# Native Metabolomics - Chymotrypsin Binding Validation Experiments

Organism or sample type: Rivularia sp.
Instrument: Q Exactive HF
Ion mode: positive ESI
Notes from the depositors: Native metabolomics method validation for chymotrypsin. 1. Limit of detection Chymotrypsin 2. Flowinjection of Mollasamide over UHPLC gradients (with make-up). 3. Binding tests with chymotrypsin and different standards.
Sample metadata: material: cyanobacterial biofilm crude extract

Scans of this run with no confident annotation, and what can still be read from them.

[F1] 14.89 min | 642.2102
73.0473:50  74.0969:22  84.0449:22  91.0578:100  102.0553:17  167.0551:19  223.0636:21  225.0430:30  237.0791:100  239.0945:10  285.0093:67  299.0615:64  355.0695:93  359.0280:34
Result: Likely siloxane background ion. (p = 0.95)

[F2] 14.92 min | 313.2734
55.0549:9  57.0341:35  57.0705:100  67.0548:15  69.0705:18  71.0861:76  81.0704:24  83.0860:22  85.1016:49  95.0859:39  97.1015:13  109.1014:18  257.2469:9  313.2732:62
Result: A weak lead: MG 16:0, C19H38O4, [M+H-H2O]+. (p = 0.62).
Annotated peaks: 55.0549 C4H7+ | 57.0341 C3H5O+ | 57.0705 C4H9+ | 67.0548 C5H7+ | 69.0705 C5H9+ | 71.0861 C5H11+ | 81.0704 C6H9+ | 83.0860 C6H11+ | 85.1016 C6H13+ | 95.0859 C7H11+ | 97.1015 C7H13+ | 109.1014 C8H13+ | 313.2732 precursor

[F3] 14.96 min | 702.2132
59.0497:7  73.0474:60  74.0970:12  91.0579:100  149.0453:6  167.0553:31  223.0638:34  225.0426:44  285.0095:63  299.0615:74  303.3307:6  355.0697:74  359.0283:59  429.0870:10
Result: Likely siloxane background ion. (p = 0.95)

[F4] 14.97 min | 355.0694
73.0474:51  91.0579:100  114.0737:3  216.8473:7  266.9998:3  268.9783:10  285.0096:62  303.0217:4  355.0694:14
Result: Likely siloxane background ion. (p = 0.95)

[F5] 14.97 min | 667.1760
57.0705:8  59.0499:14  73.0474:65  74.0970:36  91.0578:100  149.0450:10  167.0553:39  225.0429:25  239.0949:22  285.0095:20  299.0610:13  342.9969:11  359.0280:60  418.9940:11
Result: Likely siloxane background ion. (p = 0.95)

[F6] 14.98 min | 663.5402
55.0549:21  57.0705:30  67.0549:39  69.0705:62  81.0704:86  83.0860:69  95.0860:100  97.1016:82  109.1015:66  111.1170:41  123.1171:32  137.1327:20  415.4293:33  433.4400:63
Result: Tentative composition C37H75O9+. (p = 0.67).
Annotated peaks: 55.0549 C4H7+ | 57.0705 C4H9+ | 67.0549 C5H7+ | 69.0705 C5H9+ | 81.0704 C6H9+ | 83.0860 C6H11+ | 95.0860 C7H11+ | 97.1016 C7H13+ | 109.1015 C8H13+ | 111.1170 C8H15+ | 123.1171 C9H15+ | 137.1327 C10H17+

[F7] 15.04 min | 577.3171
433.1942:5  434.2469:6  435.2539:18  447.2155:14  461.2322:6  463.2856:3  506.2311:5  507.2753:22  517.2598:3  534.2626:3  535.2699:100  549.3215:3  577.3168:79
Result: Ranked ion formulas (unconfirmed): C35H45O7+, score 0.11.

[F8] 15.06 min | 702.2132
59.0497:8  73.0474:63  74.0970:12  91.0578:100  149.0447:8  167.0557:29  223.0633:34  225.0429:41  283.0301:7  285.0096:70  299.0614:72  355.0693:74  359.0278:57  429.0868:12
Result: Likely siloxane background ion. (p = 0.95)
